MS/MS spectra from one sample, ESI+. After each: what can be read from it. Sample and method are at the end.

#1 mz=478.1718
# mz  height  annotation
478.1703  999  C23H28NO10+ (precursor)
316.1170  373  C17H18NO5+
151.0388  328  C8H7O3+
166.0862  303  C9H12NO2+
132.1018  103  C6H14NO2+
86.0969  52  C5H12N+
164.0706  50  C9H10NO2+
180.1019  47  C10H14NO2+
298.1066  47  C17H16NO4+
295.0808  46  C14H15O7+
270.1123  43  C16H16NO3+
316.0819  31  C16H14NO6+
178.0863  31  C10H12NO2+
169.0490  27  C8H9O4+
137.0233  25  C7H5O3+
316.1545  23  C18H22NO4+
313.0901  19  C14H17O8+
176.0706  17  C10H10NO2+
180.0658  16  C9H10NO3+
241.0306  15
155.1565  14
270.0834  13
53.0440  11
Call: C23H28NO10+; most likely C23H27NO10 as [M+H]+. No structure assigned. This scan alone may not settle the call. Retention time: 116 s.
Possible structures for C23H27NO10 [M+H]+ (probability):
  0.09 NCCc1ccc(OC2OC(COC(=O)C=Cc3ccc(O)c(O)c3)C(O)C(O)C2O)c(O)c1 (in silico)
  0.04 NCCc1ccc(O)c(OC2OC(COC(=O)C=Cc3ccc(O)c(O)c3)C(O)C(O)C2O)c1 (in silico)
  0.87 not listed

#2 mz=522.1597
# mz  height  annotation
224.0915  999  C11H14NO4+
137.0232  453  C7H5O3+
178.0860  305  C10H12NO2+
181.0494  118  C9H9O4+
281.0648  106  C13H13O7+
180.1019  105  C10H14NO2+
522.1641  93  C24H28NO12+ (precursor)
155.0340  53  C7H7O4+
337.2718  40
127.0389  38
164.0704  35
342.2034  33
137.0596  31
337.3064  31
325.0909  29
302.7745  27
71.9443  27
90.0538  25
109.0285  25
50.9275  21
Call: C24H28NO12+; most likely C24H27NO12 as [M+H]+. No structure assigned. Retention time: 117 s.

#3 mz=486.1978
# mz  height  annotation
224.0914  999  C11H14NO4+
468.1866  303  C22H30NO10+ loss of H2O
178.0859  254  C10H12NO2+
109.0285  233  C6H5O2+
205.0707  110  C8H13O6+
83.0496  95  C5H7O+
127.0388  94
145.0493  65
132.1021  64  C6H14NO2+
97.0291  45  C5H5O2+
227.0908  44  C11H15O5+
486.1976  42  C22H32NO11+ (precursor)
85.0290  34
99.0447  29
180.1026  27
422.1811  26
386.1446  25
247.0934  23
67.0168  18
Call: C22H32NO11+; most likely C22H31NO11 as [M+H]+. No structure assigned. Retention time: 138 s.

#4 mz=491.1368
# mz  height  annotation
227.0519  999  C8H12NaO6+
491.1354  963  C18H28NaO14+ (precursor)
287.0734  923  C10H16NaO8+
245.0620  274  C8H14NaO7+
337.3466  162
337.3066  98
474.7380  48
116.0483  47
262.0725  47
311.7137  44
137.8880  44
149.9686  44
82.8698  41
Call: Tentatively CC(=O)OCC1OC(CO)(OC2OC(CO)C(O)C(OC(C)=O)C2O)C(O)C1OC(C)=O or a related isomer (C18H28O14, [M+Na]+). Retention time: 163 s.
Possible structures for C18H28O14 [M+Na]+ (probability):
  0.06 CC(=O)OCC1OC(OC2(CO)OC(COC(C)=O)C(OC(C)=O)C2O)C(O)C(O)C1O
  0.04 CC(=O)OCC1OC(OC2(COC(C)=O)OC(CO)C(O)C2O)C(O)C(OC(C)=O)C1O
  0.03 CC(=O)OCC1OC(CO)(OC2OC(CO)C(O)C(OC(C)=O)C2O)C(O)C1OC(C)=O
  0.87 not listed

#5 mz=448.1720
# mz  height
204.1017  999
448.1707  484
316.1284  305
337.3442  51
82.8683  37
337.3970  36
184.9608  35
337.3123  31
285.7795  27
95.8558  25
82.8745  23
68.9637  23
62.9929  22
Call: Ranked ion formulas (unconfirmed): C21H26N3O8+, score 0.11. Neutral losses: C5H8O4 to 316.1284. Retention time: 184 s.

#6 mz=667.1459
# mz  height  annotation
505.0929  999  C21H22NaO13+
343.0425  391  C15H12NaO8+
667.1537  164  C27H32NaO18+ (precursor)
337.3030  90
337.3377  78
544.8183  63
337.3991  55
493.6721  54
467.9256  50
503.0336  48
225.0816  46
247.2210  46
150.8190  43
129.9748  41
156.9938  40
Call: Best ion formula, uncertain: C27H32NaO18+. This scan alone may not settle the call. Retention time: 199 s.

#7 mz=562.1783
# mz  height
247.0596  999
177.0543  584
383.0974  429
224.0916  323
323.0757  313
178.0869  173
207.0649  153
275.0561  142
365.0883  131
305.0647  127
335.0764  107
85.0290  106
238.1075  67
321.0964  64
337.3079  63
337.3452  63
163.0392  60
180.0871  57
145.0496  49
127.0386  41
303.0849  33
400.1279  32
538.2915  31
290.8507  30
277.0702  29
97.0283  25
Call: Ranked ion formulas (unconfirmed): C23H32NO15+, score 0.40. By mass alone: 85.0290 C4H5O2+. Retention time: 219 s.

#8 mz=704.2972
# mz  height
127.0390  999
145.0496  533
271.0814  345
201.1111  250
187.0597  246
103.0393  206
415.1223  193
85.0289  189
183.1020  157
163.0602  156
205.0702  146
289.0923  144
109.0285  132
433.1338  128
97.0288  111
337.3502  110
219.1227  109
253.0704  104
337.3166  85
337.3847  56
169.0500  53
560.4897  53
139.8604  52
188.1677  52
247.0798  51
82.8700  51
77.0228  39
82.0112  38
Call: By mass alone: 109.0285 C6H5O2+, 103.0393 C4H7O3+, 97.0288 C5H5O2+, 85.0289 C4H5O2+. Retention time: 227 s.

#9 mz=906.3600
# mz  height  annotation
238.1069  999  C12H16NO4+
127.0390  169
192.1016  150  C11H14NO2+
745.6999  84
688.2410  51
145.0486  50
97.0286  41  C5H5O2+
283.0231  38
189.7799  37
119.1123  35
Call: C40H60NO22+; most likely C20H28O11 as [2M+NH4]+. No structure assigned. This ion alone may not settle the call. Retention time: 241 s.

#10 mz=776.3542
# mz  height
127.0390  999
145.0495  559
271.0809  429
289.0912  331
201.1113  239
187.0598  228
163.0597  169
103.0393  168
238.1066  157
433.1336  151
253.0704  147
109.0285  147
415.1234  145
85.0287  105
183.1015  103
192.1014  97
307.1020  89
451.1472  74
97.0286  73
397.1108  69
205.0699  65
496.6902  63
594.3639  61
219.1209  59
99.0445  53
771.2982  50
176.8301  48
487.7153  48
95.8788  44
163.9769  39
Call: By mass alone: 109.0285 C6H5O2+, 103.0393 C4H7O3+, 99.0445 C5H7O2+, 97.0286 C5H5O2+, 85.0287 C4H5O2+. Retention time: 254 s.

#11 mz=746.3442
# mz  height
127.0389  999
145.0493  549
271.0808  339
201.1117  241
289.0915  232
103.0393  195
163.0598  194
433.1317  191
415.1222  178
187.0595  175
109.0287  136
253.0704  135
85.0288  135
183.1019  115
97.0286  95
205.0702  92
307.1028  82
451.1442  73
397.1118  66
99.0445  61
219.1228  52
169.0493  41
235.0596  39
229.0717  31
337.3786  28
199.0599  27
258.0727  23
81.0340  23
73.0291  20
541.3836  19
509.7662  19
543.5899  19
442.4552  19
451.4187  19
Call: By mass alone: 109.0287 C6H5O2+, 103.0393 C4H7O3+, 99.0445 C5H7O2+, 97.0286 C5H5O2+, 85.0288 C4H5O2+. Retention time: 266 s.

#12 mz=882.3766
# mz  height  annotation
224.0914  999  C11H14NO4+
178.0859  323  C10H12NO2+
674.2288  269  C30H36N5O13+
530.1880  112
337.4002  107
127.0387  100
745.9171  94
468.1884  86
263.0919  76
133.1017  73  C10H13+
191.1443  69
656.2274  65  C28H38N3O15+
494.1653  60
206.0768  53  C6H12N3O5+
436.2771  52  C18H38N5O7+
68.0672  42
68.0721  41
Call: Best ion formula, uncertain: C43H56N5O15+. This ion alone may not settle the call. Retention time: 272 s.

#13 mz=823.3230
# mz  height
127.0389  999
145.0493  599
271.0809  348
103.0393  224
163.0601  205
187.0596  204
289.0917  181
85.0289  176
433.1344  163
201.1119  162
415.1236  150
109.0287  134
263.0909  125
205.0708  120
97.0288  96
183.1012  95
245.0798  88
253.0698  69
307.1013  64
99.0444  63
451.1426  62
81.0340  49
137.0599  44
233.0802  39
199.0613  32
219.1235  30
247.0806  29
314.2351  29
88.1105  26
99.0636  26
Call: By mass alone: 109.0287 C6H5O2+, 103.0393 C4H7O3+, 99.0444 C5H7O2+, 97.0288 C5H5O2+, 85.0289 C4H5O2+. Retention time: 273 s.

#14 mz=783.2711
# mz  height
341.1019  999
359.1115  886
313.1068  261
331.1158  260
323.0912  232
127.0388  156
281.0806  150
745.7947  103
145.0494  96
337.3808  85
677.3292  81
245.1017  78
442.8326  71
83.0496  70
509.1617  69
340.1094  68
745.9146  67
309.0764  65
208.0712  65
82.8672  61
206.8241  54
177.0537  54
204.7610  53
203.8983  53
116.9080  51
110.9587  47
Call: C32H48NO21+; most likely C32H44O21 as [M+NH4]+. No structure assigned. The selected precursor is its M+1 isotope peak. Retention time: 279 s.

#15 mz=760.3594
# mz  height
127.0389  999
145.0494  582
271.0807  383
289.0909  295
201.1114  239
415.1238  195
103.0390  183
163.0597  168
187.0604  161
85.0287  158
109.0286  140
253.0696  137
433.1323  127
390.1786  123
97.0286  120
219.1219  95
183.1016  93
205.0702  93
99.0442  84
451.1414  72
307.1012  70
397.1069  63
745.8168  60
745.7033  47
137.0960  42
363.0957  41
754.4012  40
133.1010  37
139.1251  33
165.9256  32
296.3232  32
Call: By mass alone: 109.0286 C6H5O2+, 103.0390 C4H7O3+, 99.0442 C5H7O2+, 97.0286 C5H5O2+, 85.0287 C4H5O2+. Retention time: 288 s.

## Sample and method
Organism or sample type: Aechmea nudicaulis
Acquired on: Orbitrap Fusion
Material: stem
Setting: botanical garden, adult live plants
Title: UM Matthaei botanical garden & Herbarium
Keywords: Plant peptides
